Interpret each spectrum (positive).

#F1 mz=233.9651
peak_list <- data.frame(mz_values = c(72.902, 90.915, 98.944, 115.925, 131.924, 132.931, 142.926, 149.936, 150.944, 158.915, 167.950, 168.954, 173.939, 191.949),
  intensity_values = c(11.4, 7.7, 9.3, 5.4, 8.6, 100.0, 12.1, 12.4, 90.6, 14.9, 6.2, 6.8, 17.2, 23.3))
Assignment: Likely inorganic or metal-containing ion. tR 8.5 min.

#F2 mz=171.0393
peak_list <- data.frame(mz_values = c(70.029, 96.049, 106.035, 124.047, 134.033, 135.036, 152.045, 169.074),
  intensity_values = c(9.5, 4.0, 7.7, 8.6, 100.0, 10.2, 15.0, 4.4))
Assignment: No confident match or formula. tR 10.0 min.

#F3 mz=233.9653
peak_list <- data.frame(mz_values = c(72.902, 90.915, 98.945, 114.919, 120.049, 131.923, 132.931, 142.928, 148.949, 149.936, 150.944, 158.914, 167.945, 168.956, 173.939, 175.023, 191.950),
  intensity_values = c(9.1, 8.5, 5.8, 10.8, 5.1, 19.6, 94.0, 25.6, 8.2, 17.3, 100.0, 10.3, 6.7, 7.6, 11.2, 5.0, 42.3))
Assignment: Likely inorganic or metal-containing ion. tR 7.7 min.

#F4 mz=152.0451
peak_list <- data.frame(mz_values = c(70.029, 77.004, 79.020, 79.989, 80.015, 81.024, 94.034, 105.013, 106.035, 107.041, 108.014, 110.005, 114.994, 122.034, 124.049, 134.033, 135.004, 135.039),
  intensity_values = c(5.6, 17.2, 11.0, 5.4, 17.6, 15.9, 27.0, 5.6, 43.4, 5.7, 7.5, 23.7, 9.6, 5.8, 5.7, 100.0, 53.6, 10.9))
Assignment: Precursor loses H2O to 134.033. tR 9.6 min.

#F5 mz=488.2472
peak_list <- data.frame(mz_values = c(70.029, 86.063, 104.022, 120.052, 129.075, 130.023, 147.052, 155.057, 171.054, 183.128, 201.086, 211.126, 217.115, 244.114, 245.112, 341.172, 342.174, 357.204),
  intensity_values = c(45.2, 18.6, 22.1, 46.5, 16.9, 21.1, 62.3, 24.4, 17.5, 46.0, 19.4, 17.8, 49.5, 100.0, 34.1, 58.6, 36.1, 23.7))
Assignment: Not annotated. tR 9.7 min.

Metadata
Species: Bacillus sp.
Instrument: impact HD
Preparation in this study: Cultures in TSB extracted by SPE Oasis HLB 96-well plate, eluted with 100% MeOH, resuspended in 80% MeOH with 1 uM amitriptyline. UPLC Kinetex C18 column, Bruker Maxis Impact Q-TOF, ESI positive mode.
Sample: medium: TSB; material: culture extract of skin isolate; extract: SPE HLB, 100% MeOH elution; setting: human skin isolate
Title: Human Skin Microbiome Isolates
Keywords: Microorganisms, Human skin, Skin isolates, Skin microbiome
